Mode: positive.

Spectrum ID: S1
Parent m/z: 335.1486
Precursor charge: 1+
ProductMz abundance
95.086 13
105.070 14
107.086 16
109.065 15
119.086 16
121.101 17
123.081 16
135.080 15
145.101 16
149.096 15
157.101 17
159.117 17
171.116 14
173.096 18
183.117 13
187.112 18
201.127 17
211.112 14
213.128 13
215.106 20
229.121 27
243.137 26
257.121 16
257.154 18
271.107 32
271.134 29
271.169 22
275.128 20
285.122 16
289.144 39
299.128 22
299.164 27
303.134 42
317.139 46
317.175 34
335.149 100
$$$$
C18H23O6+; most likely C18H22O6 as [M+H]+. No structure assigned. Estimated probability 0.73. Elutes at 6.1 min.
Assigned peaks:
  335.149 precursor
  317.139 C18H21O5+ (H2O lost)
  299.128 C18H19O4+ (2 H2O lost)
  289.144 C17H21O4+ (CH2O2 lost)
  275.128 C16H19O4+ (C2H4O2 lost)
  271.134 C17H19O3+ (CH2O2 + H2O lost)
  257.154 C17H21O2+ (CH2O4 lost)
  243.137 C16H19O2+ (C2H4O4 lost)
  215.106 C14H15O2+
  213.128 C15H17O+
  211.112 C15H15O+
  201.127 C14H17O+
  187.112 C13H15O+
  183.117 C14H15+
  173.096 C12H13O+
  171.116 C13H15+
  159.117 C12H15+
  157.101 C12H13+
  149.096 C10H13O+
  119.086 C9H11+
  109.065 C7H9O+
  107.086 C8H11+
  105.070 C8H9+
  95.086 C7H11+

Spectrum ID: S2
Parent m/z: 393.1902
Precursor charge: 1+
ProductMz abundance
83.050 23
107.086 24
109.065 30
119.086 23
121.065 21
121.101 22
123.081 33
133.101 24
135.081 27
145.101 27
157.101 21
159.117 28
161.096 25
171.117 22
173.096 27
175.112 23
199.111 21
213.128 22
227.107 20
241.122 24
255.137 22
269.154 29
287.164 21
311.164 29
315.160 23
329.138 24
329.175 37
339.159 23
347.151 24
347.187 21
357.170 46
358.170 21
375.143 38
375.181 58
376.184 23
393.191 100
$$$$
C21H29O7+; most likely C21H28O7 as [M+H]+. No structure assigned. Estimated probability 0.88. Elutes at 6.1 min.
Assigned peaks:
  393.191 precursor
  375.181 C21H27O6+ (H2O lost)
  357.170 C21H25O5+ (2 H2O lost)
  339.159 C21H23O4+ (3 H2O lost)
  329.175 C20H25O4+ (CH2O2 + H2O lost)
  329.138 C19H21O5+ (C2H8O2 lost)
  315.160 C19H23O4+ (C2H6O3 lost)
  311.164 C20H23O3+ (CH6O4 lost)
  287.164 C18H23O3+
  269.154 C18H21O2+
  255.137 C17H19O2+
  241.122 C16H17O2+
  227.107 C15H15O2+
  213.128 C15H17O+
  199.111 C14H15O+
  175.112 C12H15O+
  173.096 C12H13O+
  171.117 C13H15+
  159.117 C12H15+
  157.101 C12H13+
  121.065 C8H9O+
  119.086 C9H11+
  109.065 C7H9O+
  107.086 C8H11+
  83.050 C5H7O+

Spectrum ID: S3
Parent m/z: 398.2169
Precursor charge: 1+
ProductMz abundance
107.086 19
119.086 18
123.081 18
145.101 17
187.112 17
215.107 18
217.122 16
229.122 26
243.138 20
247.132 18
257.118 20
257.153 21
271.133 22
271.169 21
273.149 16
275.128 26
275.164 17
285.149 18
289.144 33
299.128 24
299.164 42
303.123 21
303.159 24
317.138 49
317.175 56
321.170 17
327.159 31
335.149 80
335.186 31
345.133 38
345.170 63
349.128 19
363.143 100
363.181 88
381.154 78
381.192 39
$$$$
C20H32NO7+; most likely C20H28O7 as [M+NH4]+. No structure assigned. Estimated probability 0.97. Elutes at 6.1 min.
Assigned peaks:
  381.192 C20H29O7+ (NH3 lost)
  363.181 C20H27O6+ (H2O + NH3 lost)
  345.170 C20H25O5+ (2 H2O + NH3 lost)
  335.186 C19H27O5+ (CH5NO2 lost)
  335.149 C18H23O6+ (C2H9NO lost)
  327.159 C20H23O4+ (H9NO3 lost)
  321.170 C18H25O5+ (C2H7NO2 lost)
  317.175 C19H25O4+ (CH7NO3 lost)
  317.138 C18H21O5+ (C2H11NO2 lost)
  303.159 C18H23O4+ (C2H9NO3 lost)
  303.123 C17H19O5+ (C3H13NO2 lost)
  299.164 C19H23O3+ (CH9NO4 lost)
  299.128 C18H19O4+ (C2H13NO3 lost)
  289.144 C17H21O4+
  285.149 C18H21O3+
  275.164 C17H23O3+
  273.149 C17H21O3+
  271.169 C18H23O2+
  271.133 C17H19O3+
  257.153 C17H21O2+
  217.122 C14H17O2+
  215.107 C14H15O2+
  187.112 C13H15O+
  119.086 C9H11+
  107.086 C8H11+

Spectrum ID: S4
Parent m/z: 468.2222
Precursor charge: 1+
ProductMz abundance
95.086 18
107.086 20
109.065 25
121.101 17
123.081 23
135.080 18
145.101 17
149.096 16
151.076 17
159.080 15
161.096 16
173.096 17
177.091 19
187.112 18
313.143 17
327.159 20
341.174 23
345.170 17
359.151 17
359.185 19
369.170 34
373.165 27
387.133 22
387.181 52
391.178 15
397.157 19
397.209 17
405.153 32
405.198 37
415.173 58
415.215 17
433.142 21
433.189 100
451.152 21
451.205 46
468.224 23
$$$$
C23H34NO9+; most likely C23H30O9 as [M+NH4]+. No structure assigned. This scan alone may not settle the call. Estimated probability 0.84. Elutes at 6.2 min.
Assigned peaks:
  468.224 precursor
  397.209 C20H31NO7+•
  387.181 C22H27O6+ (CH7NO3 lost)
  373.165 C21H25O6+ (C2H9NO3 lost)
  369.170 C22H25O5+ (CH9NO4 lost)
  359.185 C21H27O5+
  345.170 C20H25O5+
  341.174 C21H25O4+
  327.159 C20H23O4+
  187.112 C13H15O+
  177.091 C11H13O2+
  173.096 C12H13O+
  159.080 C11H11O+
  151.076 C9H11O2+
  149.096 C10H13O+
  109.065 C7H9O+
  107.086 C8H11+
  95.086 C7H11+

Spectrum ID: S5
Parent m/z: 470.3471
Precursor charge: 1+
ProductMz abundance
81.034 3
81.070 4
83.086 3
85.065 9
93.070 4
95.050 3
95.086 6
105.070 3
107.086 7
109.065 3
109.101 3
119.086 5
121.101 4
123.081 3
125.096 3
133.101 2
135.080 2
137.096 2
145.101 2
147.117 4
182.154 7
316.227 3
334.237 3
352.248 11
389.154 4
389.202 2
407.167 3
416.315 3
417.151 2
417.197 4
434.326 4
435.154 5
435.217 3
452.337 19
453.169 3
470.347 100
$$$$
Tentatively CCCCC(O)C(O)C=CC=C(CCCCC1NC(C)CCCC1CC(=O)O)CC(O)CO or a related isomer (C26H47NO6, [M+H]+). Estimated probability 0.51. Elutes at 6.2 min.
Assigned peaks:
  470.347 precursor
  452.337 C26H46NO5+ (H2O lost)
  434.326 C26H44NO4+ (2 H2O lost)
  416.315 C26H42NO3+ (3 H2O lost)
  352.248 C20H34NO4+
  182.154 C11H20NO+
  147.117 C11H15+
  137.096 C9H13O+
  125.096 C8H13O+
  119.086 C9H11+
  109.101 C8H13+
  109.065 C7H9O+
  107.086 C8H11+
  105.070 C8H9+
  95.086 C7H11+
  95.050 C6H7O+
  93.070 C7H9+
  85.065 C5H9O+
  83.086 C6H11+
  81.070 C6H9+
  81.034 C5H5O+
Ranked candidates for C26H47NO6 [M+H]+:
  CCCCC(O)C(O)C=CC=C(CCCCC1NC(C)CCCC1CC(=O)O)CC(O)CO 0.34
  not listed 0.66

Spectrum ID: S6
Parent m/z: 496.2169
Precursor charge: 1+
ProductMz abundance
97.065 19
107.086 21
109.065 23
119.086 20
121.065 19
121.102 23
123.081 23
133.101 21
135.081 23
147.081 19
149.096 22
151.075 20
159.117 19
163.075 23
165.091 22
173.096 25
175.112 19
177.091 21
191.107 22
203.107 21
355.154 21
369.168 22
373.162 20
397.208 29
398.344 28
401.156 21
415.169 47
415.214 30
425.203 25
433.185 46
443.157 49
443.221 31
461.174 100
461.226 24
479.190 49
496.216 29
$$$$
C24H34NO10+; most likely C24H30O10 as [M+NH4]+. No structure assigned. Estimated probability 0.97. Elutes at 6.2 min.
Assigned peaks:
  496.216 precursor
  479.190 C24H31O10+ (NH3 lost)
  433.185 C23H29O8+ (CH5NO2 lost)
  355.154 C21H23O5+
  203.107 C13H15O2+
  191.107 C12H15O2+
  177.091 C11H13O2+
  175.112 C12H15O+
  173.096 C12H13O+
  165.091 C10H13O2+
  163.075 C10H11O2+
  159.117 C12H15+
  151.075 C9H11O2+
  149.096 C10H13O+
  147.081 C10H11O+
  121.065 C8H9O+
  119.086 C9H11+
  109.065 C7H9O+
  107.086 C8H11+
  97.065 C6H9O+

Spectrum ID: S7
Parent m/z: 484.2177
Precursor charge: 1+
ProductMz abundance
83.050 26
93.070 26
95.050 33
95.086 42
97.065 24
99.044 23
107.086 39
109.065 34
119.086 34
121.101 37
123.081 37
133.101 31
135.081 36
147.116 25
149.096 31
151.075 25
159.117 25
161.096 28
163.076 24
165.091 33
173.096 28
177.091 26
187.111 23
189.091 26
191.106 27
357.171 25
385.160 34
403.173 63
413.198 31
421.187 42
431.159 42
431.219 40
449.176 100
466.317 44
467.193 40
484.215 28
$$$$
C23H34NO10+; most likely C23H30O10 as [M+NH4]+. No structure assigned. This scan alone may not settle the call. Estimated probability 0.84. Elutes at 6.2 min.
Assigned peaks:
  484.215 precursor
  467.193 C23H31O10+ (NH3 lost)
  357.171 C21H25O5+
  191.106 C12H15O2+
  189.091 C12H13O2+
  187.111 C13H15O+
  177.091 C11H13O2+
  173.096 C12H13O+
  165.091 C10H13O2+
  163.076 C10H11O2+
  159.117 C12H15+
  151.075 C9H11O2+
  149.096 C10H13O+
  147.116 C11H15+
  119.086 C9H11+
  109.065 C7H9O+
  107.086 C8H11+
  99.044 C5H7O2+
  97.065 C6H9O+
  95.086 C7H11+
  95.050 C6H7O+
  93.070 C7H9+
  83.050 C5H7O+

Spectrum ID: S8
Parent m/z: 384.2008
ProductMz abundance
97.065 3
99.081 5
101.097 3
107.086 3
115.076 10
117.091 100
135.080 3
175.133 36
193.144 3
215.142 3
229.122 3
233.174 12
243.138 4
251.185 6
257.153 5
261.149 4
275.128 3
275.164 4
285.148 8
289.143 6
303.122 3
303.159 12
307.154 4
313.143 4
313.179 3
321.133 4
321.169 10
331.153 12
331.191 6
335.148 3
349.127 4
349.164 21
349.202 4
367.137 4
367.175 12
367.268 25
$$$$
C19H30NO7+; most likely C19H26O7 as [M+NH4]+. No structure assigned. Estimated probability 0.88. Elutes at 6.3 min.
Assigned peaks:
  367.175 C19H27O7+ (NH3 lost)
  349.164 C19H25O6+ (H2O + NH3 lost)
  331.153 C19H23O5+ (2 H2O + NH3 lost)
  321.169 C18H25O5+ (CH5NO2 lost)
  303.159 C18H23O4+ (CH7NO3 lost)
  289.143 C17H21O4+ (C2H9NO3 lost)
  285.148 C18H21O3+ (CH9NO4 lost)
  257.153 C17H21O2+
  243.138 C16H19O2+
  233.174 C12H25O4+
  175.133 C9H19O3+
  117.091 C6H13O2+
  115.076 C6H11O2+
  99.081 C6H11O+

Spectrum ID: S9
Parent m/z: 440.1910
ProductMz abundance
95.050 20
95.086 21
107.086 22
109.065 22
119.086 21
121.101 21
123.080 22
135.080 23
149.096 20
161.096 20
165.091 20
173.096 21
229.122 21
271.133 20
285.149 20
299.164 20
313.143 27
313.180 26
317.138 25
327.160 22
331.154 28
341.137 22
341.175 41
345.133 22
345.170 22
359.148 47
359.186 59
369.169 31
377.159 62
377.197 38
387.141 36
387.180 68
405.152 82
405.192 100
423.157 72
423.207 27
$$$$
C21H30NO9+; most likely C21H26O9 as [M+NH4]+. No structure assigned. Estimated probability 0.95. Elutes at 6.3 min.
Assigned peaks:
  377.159 C20H25O7+ (CH5NO2 lost)
  345.170 C20H25O5+ (CH5NO4 lost)
  345.133 C19H21O6+ (C2H9NO3 lost)
  331.154 C19H23O5+
  327.160 C20H23O4+
  317.138 C18H21O5+
  313.180 C20H25O3+
  313.143 C19H21O4+
  299.164 C19H23O3+
  285.149 C18H21O3+
  271.133 C17H19O3+
  229.122 C15H17O2+
  173.096 C12H13O+
  165.091 C10H13O2+
  149.096 C10H13O+
  119.086 C9H11+
  109.065 C7H9O+
  107.086 C8H11+
  95.086 C7H11+
  95.050 C6H7O+

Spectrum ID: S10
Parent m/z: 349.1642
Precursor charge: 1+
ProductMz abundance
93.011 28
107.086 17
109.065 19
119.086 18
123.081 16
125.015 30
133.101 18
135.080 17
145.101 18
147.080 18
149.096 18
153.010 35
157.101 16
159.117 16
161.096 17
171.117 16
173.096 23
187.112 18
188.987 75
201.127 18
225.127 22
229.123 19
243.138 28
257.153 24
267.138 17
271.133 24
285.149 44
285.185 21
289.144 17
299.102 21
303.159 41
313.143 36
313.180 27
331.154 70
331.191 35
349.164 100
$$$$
C19H25O6+; most likely C19H24O6 as [M+H]+. No structure assigned. Estimated probability 0.87. Elutes at 6.3 min.
Assigned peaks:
  349.164 precursor
  331.154 C19H23O5+ (H2O lost)
  313.143 C19H21O4+ (2 H2O lost)
  303.159 C18H23O4+ (CH2O2 lost)
  289.144 C17H21O4+ (C2H4O2 lost)
  285.149 C18H21O3+ (CH2O2 + H2O lost)
  271.133 C17H19O3+ (C2H6O3 lost)
  267.138 C18H19O2+ (CH6O4 lost)
  257.153 C17H21O2+ (C2H4O4 lost)
  243.138 C16H19O2+
  229.123 C15H17O2+
  225.127 C16H17O+
  201.127 C14H17O+
  187.112 C13H15O+
  173.096 C12H13O+
  171.117 C13H15+
  159.117 C12H15+
  157.101 C12H13+
  149.096 C10H13O+
  147.080 C10H11O+
  119.086 C9H11+
  109.065 C7H9O+
  107.086 C8H11+

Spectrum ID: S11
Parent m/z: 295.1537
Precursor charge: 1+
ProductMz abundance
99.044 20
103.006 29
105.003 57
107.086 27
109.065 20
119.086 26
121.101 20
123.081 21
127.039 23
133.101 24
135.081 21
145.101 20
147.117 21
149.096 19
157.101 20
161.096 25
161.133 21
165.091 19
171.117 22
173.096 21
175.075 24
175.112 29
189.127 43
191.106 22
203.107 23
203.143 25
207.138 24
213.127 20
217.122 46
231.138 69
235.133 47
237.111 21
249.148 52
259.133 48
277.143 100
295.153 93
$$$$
Best ion formula, uncertain: C16H23O5+. Estimated probability 0.89. Elutes at 6.4 min.
Assigned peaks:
  295.153 precursor
  277.143 C16H21O4+ (H2O lost)
  259.133 C16H19O3+ (2 H2O lost)
  249.148 C15H21O3+ (CH2O2 lost)
  235.133 C14H19O3+ (C2H4O2 lost)
  231.138 C15H19O2+ (CH2O2 + H2O lost)
  217.122 C14H17O2+ (C2H6O3 lost)
  213.127 C15H17O+ (CH6O4 lost)
  207.138 C13H19O2+ (C3H4O3 lost)
  203.143 C14H19O+ (C2H4O4 lost)
  203.107 C13H15O2+ (C3H8O3 lost)
  191.106 C12H15O2+
  189.127 C13H17O+
  175.112 C12H15O+
  175.075 C11H11O2+
  173.096 C12H13O+
  171.117 C13H15+
  165.091 C10H13O2+
  161.133 C12H17+
  157.101 C12H13+
  149.096 C10H13O+
  147.117 C11H15+
  127.039 C6H7O3+
  119.086 C9H11+
  109.065 C7H9O+
  107.086 C8H11+
  99.044 C5H7O2+

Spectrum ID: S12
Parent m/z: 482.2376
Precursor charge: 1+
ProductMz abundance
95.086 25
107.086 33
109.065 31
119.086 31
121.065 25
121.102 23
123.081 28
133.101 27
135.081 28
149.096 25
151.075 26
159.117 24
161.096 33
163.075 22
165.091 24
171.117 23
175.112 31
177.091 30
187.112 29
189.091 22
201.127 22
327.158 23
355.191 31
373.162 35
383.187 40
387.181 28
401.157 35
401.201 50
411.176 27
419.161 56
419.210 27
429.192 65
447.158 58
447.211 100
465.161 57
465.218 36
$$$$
C24H36NO9+; most likely C24H32O9 as [M+NH4]+. No structure assigned. Estimated probability 0.96. Elutes at 6.4 min.
Assigned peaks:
  429.192 C24H29O7+ (2 H2O + NH3 lost)
  387.181 C22H27O6+ (C2H9NO3 lost)
  355.191 C22H27O4+
  201.127 C14H17O+
  189.091 C12H13O2+
  187.112 C13H15O+
  177.091 C11H13O2+
  175.112 C12H15O+
  171.117 C13H15+
  165.091 C10H13O2+
  163.075 C10H11O2+
  159.117 C12H15+
  151.075 C9H11O2+
  149.096 C10H13O+
  121.065 C8H9O+
  119.086 C9H11+
  109.065 C7H9O+
  107.086 C8H11+
  95.086 C7H11+

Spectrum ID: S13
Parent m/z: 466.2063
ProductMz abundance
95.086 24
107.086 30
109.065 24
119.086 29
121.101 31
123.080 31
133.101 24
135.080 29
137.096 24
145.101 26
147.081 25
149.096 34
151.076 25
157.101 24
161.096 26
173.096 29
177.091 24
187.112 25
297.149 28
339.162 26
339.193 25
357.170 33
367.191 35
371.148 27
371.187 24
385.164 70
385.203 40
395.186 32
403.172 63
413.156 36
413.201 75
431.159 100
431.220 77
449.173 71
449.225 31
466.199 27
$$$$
C23H32NO9+; most likely C23H28O9 as [M+NH4]+. No structure assigned. This scan alone may not settle the call. Estimated probability 0.90. Elutes at 6.5 min.
Assigned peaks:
  385.164 C22H25O6+ (CH7NO3 lost)
  371.148 C21H23O6+ (C2H9NO3 lost)
  357.170 C21H25O5+
  297.149 C19H21O3+
  187.112 C13H15O+
  177.091 C11H13O2+
  173.096 C12H13O+
  157.101 C12H13+
  151.076 C9H11O2+
  149.096 C10H13O+
  147.081 C10H11O+
  137.096 C9H13O+
  119.086 C9H11+
  109.065 C7H9O+
  107.086 C8H11+
  95.086 C7H11+

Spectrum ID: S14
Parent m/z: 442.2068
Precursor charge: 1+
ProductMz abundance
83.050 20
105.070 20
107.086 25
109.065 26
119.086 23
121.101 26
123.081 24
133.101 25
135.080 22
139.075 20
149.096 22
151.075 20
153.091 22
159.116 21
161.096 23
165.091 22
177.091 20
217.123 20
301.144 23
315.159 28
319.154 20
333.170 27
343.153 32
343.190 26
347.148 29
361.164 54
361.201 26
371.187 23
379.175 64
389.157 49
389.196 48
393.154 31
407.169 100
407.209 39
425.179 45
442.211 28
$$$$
C21H32NO9+; most likely C21H28O9 as [M+NH4]+. No structure assigned. Estimated probability 0.94. Elutes at 6.5 min.
Assigned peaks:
  442.211 precursor
  393.154 C20H25O8+ (CH7NO lost)
  379.175 C20H27O7+ (CH5NO2 lost)
  343.153 C20H23O5+ (CH9NO4 lost)
  333.170 C19H25O5+
  319.154 C18H23O5+
  315.159 C19H23O4+
  301.144 C18H21O4+
  217.123 C14H17O2+
  177.091 C11H13O2+
  165.091 C10H13O2+
  159.116 C12H15+
  153.091 C9H13O2+
  151.075 C9H11O2+
  149.096 C10H13O+
  139.075 C8H11O2+
  119.086 C9H11+
  109.065 C7H9O+
  107.086 C8H11+
  105.070 C8H9+
  83.050 C5H7O+

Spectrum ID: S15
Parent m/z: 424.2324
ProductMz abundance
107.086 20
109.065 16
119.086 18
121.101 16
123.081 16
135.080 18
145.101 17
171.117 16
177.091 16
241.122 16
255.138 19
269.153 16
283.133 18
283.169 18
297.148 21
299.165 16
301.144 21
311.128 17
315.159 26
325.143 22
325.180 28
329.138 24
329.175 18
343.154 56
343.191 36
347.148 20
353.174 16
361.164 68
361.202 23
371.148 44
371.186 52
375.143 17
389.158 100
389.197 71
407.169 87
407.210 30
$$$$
C22H34NO7+; most likely C22H30O7 as [M+NH4]+. No structure assigned. Estimated probability 0.89. Elutes at 6.5 min.
Assigned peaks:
  389.197 C22H29O6+ (H2O + NH3 lost)
  371.186 C22H27O5+ (2 H2O + NH3 lost)
  361.202 C21H29O5+ (CH5NO2 lost)
  361.164 C20H25O6+ (C2H9NO lost)
  347.148 C19H23O6+ (C3H11NO lost)
  343.191 C21H27O4+ (CH7NO3 lost)
  343.154 C20H23O5+ (C2H11NO2 lost)
  329.175 C20H25O4+ (C2H9NO3 lost)
  329.138 C19H21O5+ (C3H13NO2 lost)
  325.180 C21H25O3+ (CH9NO4 lost)
  325.143 C20H21O4+ (C2H13NO3 lost)
  315.159 C19H23O4+
  311.128 C19H19O4+
  299.165 C19H23O3+
  297.148 C19H21O3+
  283.169 C19H23O2+
  177.091 C11H13O2+
  171.117 C13H15+
  119.086 C9H11+
  109.065 C7H9O+
  107.086 C8H11+

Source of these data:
Source given for the study: environmental samples
MS platform: Q Exactive
Preparation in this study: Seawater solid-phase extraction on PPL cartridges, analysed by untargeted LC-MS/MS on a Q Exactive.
Material: coastal sea water DOM
Extract: PPL solid-phase extraction
Dataset: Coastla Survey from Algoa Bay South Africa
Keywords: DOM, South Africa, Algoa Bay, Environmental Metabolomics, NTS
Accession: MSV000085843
